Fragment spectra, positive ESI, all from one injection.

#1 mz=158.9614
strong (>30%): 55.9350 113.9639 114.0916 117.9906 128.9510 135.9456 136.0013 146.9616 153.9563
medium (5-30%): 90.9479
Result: Likely inorganic or metal-containing ion. Confidence 0.80. Elutes at 66 s.

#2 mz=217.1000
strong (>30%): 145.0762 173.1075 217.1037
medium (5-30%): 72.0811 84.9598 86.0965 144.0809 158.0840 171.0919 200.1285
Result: By mass alone: 86.0965 C5H12N+, 72.0811 C4H10N+. Elutes at 65 s.

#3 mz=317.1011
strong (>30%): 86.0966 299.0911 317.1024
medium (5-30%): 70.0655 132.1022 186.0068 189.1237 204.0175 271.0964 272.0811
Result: Neutral losses: H2O to 299.0911, CH3NO to 272.0811, CH2O2 to 271.0964. By mass alone: 132.1022 C6H14NO2+, 86.0966 C5H12N+, 70.0655 C4H8N+. Often a marker: 86.0966 (leucine or isoleucine immonium), 70.0655 (proline immonium); isomers are possible. Candidate ion formulas, none certain: C12H18ClN4O4+ 0.22. Elutes at 64 s.

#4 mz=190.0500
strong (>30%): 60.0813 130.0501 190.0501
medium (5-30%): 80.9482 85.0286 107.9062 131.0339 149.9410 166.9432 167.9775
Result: Ion formula C10H8NO3+; adduct and structure open. A better scan would help confirm this. Elutes at 69 s.

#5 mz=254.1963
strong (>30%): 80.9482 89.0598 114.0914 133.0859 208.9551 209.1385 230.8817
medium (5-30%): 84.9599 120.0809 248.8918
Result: Tentative composition C11H28NO5+. Class: Organooxygen compounds. A better scan would help confirm this. Confidence 0.74. Elutes at 65 s.
Assigned peaks: 209.1385: C9H21O5+ (loss of C2H7N); 133.0859: C6H13O3+; 89.0598: C4H9O2+

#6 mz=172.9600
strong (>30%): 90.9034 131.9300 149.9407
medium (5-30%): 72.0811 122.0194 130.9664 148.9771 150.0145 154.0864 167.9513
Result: Likely inorganic or metal-containing ion. Confidence 0.80. Elutes at 68 s.

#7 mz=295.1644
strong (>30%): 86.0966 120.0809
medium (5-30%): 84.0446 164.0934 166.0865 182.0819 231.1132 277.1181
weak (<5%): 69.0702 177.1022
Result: Tentatively H-Leu-Tyr-OH, CC(C)CC(N)C(=O)NC(Cc1ccc(O)cc1)C(=O)O or a related isomer (C15H22N2O4, [M+H]+). Class: Carboxylic acids and derivatives. Confidence 0.55. Elutes at 65 s.
Assigned peaks: 231.1132: C13H15N2O2+ (loss of C2H8O2); 182.0819: C9H12NO3+; 177.1022: C10H13N2O+; 166.0865: C9H12NO2+; 120.0809: C8H10N+; 86.0966: C5H12N+; 84.0446: C4H6NO+; 69.0702: C5H9+
Chance of each structure for C15H22N2O4 [M+H]+: H-Leu-Tyr-OH, CC(C)CC(N)C(=O)NC(Cc1ccc(O)cc1)C(=O)O, p=55%; Ile-Tyr, CCC(C)C(N)C(=O)NC(Cc1ccc(O)cc1)C(=O)O, p=11%; not listed, p=34%

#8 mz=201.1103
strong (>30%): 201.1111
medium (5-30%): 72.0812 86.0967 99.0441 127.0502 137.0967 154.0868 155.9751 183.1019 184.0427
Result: Tentative composition C13H14NO+. The selected precursor is its M+1 isotope peak. Elutes at 66 s.

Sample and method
Source given for the study: environmental samples
MS platform: Q Exactive
Preparation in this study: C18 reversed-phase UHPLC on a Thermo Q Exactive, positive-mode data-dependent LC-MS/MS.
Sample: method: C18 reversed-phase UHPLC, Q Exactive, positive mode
Study: EMP 500 Metabolomics
MassIVE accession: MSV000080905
